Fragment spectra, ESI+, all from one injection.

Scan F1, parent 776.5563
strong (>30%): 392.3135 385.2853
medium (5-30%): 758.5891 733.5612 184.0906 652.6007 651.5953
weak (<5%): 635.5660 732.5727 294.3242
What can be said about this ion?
Composition C45H79NO7P+; not identified further. A better scan would help confirm this. tR 21.5 min.

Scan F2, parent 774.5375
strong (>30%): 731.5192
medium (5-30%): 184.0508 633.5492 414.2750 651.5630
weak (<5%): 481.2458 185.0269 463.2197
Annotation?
Best ion formula, uncertain: C43H78NNaO7P+. A better scan would help confirm this. tR 21.8 min.

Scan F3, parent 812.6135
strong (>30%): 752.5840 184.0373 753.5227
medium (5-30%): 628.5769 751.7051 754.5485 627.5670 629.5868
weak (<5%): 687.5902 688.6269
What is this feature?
Best ion formula, uncertain: C46H87NO8P+. A better scan would help confirm this. Some main peaks are unassigned, so the spectrum may be mixed. tR 21.8 min.

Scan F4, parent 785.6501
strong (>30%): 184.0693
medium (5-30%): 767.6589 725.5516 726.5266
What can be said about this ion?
Composition C45H90N2O6P+; not identified further. tR 21.9 min.

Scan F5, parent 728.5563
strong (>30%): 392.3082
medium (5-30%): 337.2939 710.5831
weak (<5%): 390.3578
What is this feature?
Best ion formula, uncertain: C41H79NO7P+. (p = 0.61). tR 22.0 min.

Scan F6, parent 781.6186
strong (>30%): 598.5537 722.5460 [C40H78NNaO6P+]
medium (5-30%): 599.5568 146.9819 [C2H5NaO4P+] 723.5498
weak (<5%): 781.6197 [C43H87N2NaO6P+ precursor] 576.5718 184.0735 558.5615
Which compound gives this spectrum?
Likely formula C43H87N2O6P ([M+Na]+, ion C43H87N2NaO6P+). (p = 0.90). tR 22.0 min.

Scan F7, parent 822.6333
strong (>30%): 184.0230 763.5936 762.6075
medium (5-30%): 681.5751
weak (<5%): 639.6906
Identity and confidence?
Best ion formula, uncertain: C48H89NO7P+. A better scan would help confirm this. tR 22.2 min.

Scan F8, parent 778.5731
strong (>30%): 392.3271 [C25H44O3+•] 387.3347
medium (5-30%): 760.6458 734.5980 653.6446
weak (<5%): 654.6360 420.3445 637.7176 294.3443 735.5939
What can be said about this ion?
Composition C45H81NO7P+; not identified further. Class: Glycerophospholipids. A better scan would help confirm this. (p = 0.98). tR 22.3 min.

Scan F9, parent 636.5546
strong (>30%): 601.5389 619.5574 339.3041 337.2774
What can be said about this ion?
Best ion formula, uncertain: C39H74NO5+. tR 22.3 min.

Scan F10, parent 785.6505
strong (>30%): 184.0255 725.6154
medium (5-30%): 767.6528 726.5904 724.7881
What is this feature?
Best ion formula, uncertain: C45H90N2O6P+. A better scan would help confirm this. tR 22.4 min.

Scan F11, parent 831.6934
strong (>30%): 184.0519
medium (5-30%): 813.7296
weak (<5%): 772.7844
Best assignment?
Likely formula C47H95N2O7P ([M+H]+, ion C47H96N2O7P+). A better scan would help confirm this. (p = 0.79). tR 22.5 min.

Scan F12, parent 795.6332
strong (>30%): 612.5688 736.5626 [C41H80NNaO6P+] 613.5730
medium (5-30%): 146.9820 [C2H5NaO4P+] 737.5656
weak (<5%): 795.6362 [C44H89N2NaO6P+ precursor] 184.0736 572.5775 590.5889
What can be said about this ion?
Likely formula C44H89N2O6P ([M+Na]+, ion C44H89N2NaO6P+). (p = 0.78). tR 22.6 min.

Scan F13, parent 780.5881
strong (>30%): 392.2323 389.3181 [C22H46O3P+]
medium (5-30%): 762.5814 [C45H81NO6P+]
weak (<5%): 639.5348 294.2736
What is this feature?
A weak lead: PE O-40:5, C45H82NO7P, [M+H]+. (p = 0.60). tR 22.6 min.

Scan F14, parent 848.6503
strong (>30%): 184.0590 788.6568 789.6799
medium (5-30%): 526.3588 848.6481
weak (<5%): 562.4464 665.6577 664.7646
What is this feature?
Composition C50H91NO7P+; not identified further. A better scan would help confirm this. tR 22.7 min.

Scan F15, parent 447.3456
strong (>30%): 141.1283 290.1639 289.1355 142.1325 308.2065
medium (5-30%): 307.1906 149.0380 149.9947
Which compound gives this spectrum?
Best ion formula, uncertain: C28H47O4+. Some main peaks are unassigned, so the spectrum may be mixed. tR 22.8 min.

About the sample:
Organism: Homo sapiens
MS platform: LTQ Velos ETD
Preparation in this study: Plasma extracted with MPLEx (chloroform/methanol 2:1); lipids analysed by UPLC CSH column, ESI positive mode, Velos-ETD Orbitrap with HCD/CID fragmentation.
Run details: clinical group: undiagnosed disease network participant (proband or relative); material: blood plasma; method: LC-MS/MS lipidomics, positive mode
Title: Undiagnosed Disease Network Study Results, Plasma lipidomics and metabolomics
